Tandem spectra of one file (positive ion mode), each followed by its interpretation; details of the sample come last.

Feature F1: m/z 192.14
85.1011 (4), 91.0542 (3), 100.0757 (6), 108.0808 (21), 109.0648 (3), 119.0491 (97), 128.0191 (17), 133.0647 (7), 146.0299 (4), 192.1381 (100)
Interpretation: Low-mass fragments fit 108.0808 C7H10N+, 100.0757 C5H10NO+. No confident formula. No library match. Observed at 8.6 min.

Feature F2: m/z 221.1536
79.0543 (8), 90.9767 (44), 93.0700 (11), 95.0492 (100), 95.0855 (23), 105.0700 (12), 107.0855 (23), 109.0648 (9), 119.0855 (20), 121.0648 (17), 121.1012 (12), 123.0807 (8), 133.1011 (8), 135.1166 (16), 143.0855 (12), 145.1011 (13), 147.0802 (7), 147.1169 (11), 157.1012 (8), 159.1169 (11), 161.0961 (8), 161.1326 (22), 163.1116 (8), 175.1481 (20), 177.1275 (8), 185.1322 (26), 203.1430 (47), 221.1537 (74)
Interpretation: Low-mass fragments fit 163.1116 C11H15O+, 161.1326 C12H17+, 159.1169 C12H15+, 147.1169 C11H15+, 145.1011 C11H13+, 135.1166 C10H15+, 133.1011 C10H13+, 123.0807 C8H11O+, 121.1012 C9H13+, 121.0648 C8H9O+, 119.0855 C9H11+, 109.0648 C7H9O+, 107.0855 C8H11+, 105.0700 C8H9+, 95.0855 C7H11+, 95.0492 C6H7O+, 93.0700 C7H9+, 79.0543 C6H7+. No confident formula. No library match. Observed at 8.9 min.

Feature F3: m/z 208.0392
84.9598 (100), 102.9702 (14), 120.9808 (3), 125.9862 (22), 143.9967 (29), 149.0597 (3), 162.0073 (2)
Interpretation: Probably not a sample metabolite as such: calcium adduct ion, CaC7H10N3O2+. Confidence 0.80. Observed at 8.9 min.

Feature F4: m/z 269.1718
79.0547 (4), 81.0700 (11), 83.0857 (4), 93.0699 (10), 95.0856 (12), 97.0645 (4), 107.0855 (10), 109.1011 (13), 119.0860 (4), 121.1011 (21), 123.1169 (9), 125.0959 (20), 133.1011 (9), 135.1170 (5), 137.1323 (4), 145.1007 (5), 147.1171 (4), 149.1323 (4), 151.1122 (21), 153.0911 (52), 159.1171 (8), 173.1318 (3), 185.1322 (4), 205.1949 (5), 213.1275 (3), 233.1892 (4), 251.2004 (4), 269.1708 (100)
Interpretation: Low-mass fragments fit 83.0857 C6H11+. No confident formula. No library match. Observed at 9.2 min.

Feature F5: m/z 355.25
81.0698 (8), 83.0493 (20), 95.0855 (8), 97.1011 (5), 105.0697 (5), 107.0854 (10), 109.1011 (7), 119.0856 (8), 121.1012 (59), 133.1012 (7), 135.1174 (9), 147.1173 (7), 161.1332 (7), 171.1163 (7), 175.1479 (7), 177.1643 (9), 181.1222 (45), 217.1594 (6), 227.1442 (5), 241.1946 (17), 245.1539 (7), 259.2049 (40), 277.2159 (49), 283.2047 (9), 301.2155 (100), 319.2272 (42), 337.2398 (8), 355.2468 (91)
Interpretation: Low-mass fragments fit 147.1173 C11H15+, 135.1174 C10H15+, 133.1012 C10H13+, 121.1012 C9H13+, 119.0856 C9H11+, 109.1011 C8H13+, 107.0854 C8H11+, 105.0697 C8H9+, 97.1011 C7H13+, 95.0855 C7H11+, 83.0493 C5H7O+, 81.0698 C6H9+. No confident formula. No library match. Observed at 9.0 min.

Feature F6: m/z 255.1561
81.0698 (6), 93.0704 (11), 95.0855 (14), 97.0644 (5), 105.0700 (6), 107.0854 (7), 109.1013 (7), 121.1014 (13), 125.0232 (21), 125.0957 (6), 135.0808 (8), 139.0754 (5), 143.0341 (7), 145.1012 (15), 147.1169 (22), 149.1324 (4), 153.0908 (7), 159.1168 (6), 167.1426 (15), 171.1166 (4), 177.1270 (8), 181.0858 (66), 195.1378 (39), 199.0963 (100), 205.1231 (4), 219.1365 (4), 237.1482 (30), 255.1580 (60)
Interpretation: No confident formula. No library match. Observed at 9.0 min.

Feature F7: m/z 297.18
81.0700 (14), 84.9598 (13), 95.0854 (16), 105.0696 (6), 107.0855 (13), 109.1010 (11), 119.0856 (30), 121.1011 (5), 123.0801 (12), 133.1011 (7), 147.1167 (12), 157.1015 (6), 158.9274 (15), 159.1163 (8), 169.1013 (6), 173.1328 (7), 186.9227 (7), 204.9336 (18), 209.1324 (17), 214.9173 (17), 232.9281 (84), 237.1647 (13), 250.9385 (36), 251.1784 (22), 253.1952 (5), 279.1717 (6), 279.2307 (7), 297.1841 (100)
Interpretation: Low-mass fragments fit 159.1163 C12H15+, 147.1167 C11H15+, 133.1011 C10H13+, 121.1011 C9H13+, 119.0856 C9H11+, 109.1010 C8H13+, 107.0855 C8H11+, 105.0696 C8H9+, 95.0854 C7H11+, 81.0700 C6H9+. No confident formula. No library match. Observed at 9.2 min.

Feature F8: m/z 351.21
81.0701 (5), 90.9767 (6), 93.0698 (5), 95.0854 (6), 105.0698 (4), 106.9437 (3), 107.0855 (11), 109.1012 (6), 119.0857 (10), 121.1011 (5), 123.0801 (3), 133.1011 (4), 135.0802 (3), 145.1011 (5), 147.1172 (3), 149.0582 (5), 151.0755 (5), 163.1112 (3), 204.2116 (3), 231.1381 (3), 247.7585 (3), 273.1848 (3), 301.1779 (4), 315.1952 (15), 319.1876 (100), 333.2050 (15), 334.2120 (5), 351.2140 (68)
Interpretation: Low-mass fragments fit 119.0857 C9H11+, 109.1012 C8H13+, 107.0855 C8H11+, 95.0854 C7H11+, 93.0698 C7H9+. No confident formula. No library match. Observed at 9.1 min.

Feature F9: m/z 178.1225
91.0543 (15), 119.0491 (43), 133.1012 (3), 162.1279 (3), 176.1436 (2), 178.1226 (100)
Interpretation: Low-mass fragments fit 162.1279 C11H16N+, 133.1012 C10H13+, 91.0543 C7H7+. No confident formula. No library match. Observed at 8.8 min.

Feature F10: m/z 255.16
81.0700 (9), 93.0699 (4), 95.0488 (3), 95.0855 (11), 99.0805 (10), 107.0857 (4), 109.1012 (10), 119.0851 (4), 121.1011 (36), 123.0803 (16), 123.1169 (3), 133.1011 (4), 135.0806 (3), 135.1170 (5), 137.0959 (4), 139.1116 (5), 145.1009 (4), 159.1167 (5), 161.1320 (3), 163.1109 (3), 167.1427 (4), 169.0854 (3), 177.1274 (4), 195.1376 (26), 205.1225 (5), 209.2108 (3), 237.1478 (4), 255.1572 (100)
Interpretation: Low-mass fragments fit 161.1320 C12H17+, 139.1116 C9H15O+, 137.0959 C9H13O+, 135.1170 C10H15+, 135.0806 C9H11O+, 133.1011 C10H13+, 123.1169 C9H15+, 123.0803 C8H11O+, 121.1011 C9H13+, 119.0851 C9H11+, 109.1012 C8H13+, 107.0857 C8H11+, 99.0805 C6H11O+, 95.0855 C7H11+, 93.0699 C7H9+, 81.0700 C6H9+. No confident formula. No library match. Observed at 8.9 min.

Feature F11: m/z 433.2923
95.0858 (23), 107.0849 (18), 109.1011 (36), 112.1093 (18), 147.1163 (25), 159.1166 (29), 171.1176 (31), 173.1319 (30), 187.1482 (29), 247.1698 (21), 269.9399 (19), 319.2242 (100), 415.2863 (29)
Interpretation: Low-mass fragments fit 173.1319 C13H17+, 171.1176 C13H15+, 159.1166 C12H15+, 147.1163 C11H15+, 109.1011 C8H13+, 107.0849 C8H11+, 95.0858 C7H11+. No confident formula. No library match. Observed at 9.1 min.

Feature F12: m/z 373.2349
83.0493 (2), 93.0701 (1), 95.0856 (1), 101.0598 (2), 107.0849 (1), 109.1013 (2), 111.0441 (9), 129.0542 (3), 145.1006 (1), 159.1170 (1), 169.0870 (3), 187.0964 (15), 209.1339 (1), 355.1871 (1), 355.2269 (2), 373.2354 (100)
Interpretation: Low-mass fragments fit 159.1170 C12H15+, 145.1006 C11H13+, 111.0441 C6H7O2+, 109.1013 C8H13+, 107.0849 C8H11+, 101.0598 C5H9O2+, 95.0856 C7H11+, 93.0701 C7H9+, 83.0493 C5H7O+. No confident formula. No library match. Observed at 9.1 min.

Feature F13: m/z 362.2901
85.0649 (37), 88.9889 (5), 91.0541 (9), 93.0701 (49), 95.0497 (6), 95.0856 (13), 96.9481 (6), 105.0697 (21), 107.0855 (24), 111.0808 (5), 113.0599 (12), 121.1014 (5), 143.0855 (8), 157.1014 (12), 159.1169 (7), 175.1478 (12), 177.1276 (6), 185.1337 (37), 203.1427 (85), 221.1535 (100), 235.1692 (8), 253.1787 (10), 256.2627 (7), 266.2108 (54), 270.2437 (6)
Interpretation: Low-mass fragments fit 159.1169 C12H15+, 157.1014 C12H13+, 143.0855 C11H11+, 121.1014 C9H13+, 113.0599 C6H9O2+, 107.0855 C8H11+, 105.0697 C8H9+, 95.0856 C7H11+, 95.0497 C6H7O+, 93.0701 C7H9+, 91.0541 C7H7+, 85.0649 C5H9O+. No confident formula. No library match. Observed at 8.8 min.

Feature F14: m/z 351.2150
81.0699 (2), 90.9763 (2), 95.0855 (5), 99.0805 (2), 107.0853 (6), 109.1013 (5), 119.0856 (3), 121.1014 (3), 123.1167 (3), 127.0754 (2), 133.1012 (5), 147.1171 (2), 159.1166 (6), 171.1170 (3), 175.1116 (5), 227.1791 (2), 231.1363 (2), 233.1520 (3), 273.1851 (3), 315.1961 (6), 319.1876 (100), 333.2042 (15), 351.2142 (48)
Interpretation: Low-mass fragments fit 159.1166 C12H15+, 109.1013 C8H13+, 107.0853 C8H11+. No confident formula. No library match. Observed at 9.2 min.

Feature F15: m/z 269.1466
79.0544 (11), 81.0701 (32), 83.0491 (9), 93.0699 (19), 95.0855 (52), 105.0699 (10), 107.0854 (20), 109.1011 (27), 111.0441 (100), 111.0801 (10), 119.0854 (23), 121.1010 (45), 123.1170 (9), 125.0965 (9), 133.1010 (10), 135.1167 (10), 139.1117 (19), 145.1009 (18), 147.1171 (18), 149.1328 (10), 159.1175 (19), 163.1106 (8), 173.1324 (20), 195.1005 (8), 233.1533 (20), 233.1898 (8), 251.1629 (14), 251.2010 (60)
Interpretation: Low-mass fragments fit 139.1117 C9H15O+, 125.0965 C8H13O+, 109.1011 C8H13+, 95.0855 C7H11+, 83.0491 C5H7O+, 81.0701 C6H9+. No confident formula. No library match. Observed at 8.7 min.

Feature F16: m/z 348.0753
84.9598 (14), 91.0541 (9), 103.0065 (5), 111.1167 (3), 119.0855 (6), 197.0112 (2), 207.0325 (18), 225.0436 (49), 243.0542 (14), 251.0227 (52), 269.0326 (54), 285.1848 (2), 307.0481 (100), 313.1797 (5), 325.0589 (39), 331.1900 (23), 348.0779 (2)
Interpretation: Reads as metal adduct ion. Confidence 0.64. Observed at 9.0 min.

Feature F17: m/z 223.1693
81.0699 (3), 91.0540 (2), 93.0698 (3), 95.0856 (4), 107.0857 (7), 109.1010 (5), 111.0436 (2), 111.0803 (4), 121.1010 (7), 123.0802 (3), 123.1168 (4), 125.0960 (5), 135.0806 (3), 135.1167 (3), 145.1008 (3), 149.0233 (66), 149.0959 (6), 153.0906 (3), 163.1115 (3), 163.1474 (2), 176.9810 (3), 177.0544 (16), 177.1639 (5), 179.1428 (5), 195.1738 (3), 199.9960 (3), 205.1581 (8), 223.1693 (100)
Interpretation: Low-mass fragments fit 163.1115 C11H15O+, 149.0959 C10H13O+, 135.1167 C10H15+, 125.0960 C8H13O+, 123.1168 C9H15+, 121.1010 C9H13+, 111.0803 C7H11O+, 109.1010 C8H13+, 107.0857 C8H11+, 95.0856 C7H11+. No confident formula. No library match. Observed at 9.1 min.

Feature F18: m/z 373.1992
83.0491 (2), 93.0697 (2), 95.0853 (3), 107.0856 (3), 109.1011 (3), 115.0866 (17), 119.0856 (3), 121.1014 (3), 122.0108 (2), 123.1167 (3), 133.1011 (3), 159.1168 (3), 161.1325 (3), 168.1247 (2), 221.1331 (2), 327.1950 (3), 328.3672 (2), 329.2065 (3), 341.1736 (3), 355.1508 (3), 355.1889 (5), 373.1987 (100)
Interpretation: Low-mass fragments fit 161.1325 C12H17+, 159.1168 C12H15+, 133.1011 C10H13+, 123.1167 C9H15+, 121.1014 C9H13+, 119.0856 C9H11+, 115.0866 C5H11N2O+, 109.1011 C8H13+, 107.0856 C8H11+, 95.0853 C7H11+, 93.0697 C7H9+, 83.0491 C5H7O+. No confident formula. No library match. Observed at 8.8 min.

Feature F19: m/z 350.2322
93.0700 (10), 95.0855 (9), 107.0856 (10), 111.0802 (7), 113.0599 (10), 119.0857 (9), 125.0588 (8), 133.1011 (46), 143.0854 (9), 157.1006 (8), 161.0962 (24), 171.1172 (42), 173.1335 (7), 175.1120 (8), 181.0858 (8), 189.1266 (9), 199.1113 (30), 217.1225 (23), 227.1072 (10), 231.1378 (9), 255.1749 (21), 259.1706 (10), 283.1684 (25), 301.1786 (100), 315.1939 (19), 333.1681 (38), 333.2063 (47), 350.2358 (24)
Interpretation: Low-mass fragments fit 171.1172 C13H15+, 157.1006 C12H13+, 143.0854 C11H11+, 133.1011 C10H13+, 119.0857 C9H11+, 113.0599 C6H9O2+, 111.0802 C7H11O+, 107.0856 C8H11+, 95.0855 C7H11+, 93.0700 C7H9+. No confident formula. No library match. Observed at 9.1 min.

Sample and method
Source given for the study: environmental samples
Instrument: Q Exactive
Study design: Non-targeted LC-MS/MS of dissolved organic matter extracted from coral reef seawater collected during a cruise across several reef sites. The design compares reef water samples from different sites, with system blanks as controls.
Setting: coral reef
Material: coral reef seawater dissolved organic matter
Extract: PPL solid phase extraction
Data set: Coral Reef DOM - HRAMP
Accession: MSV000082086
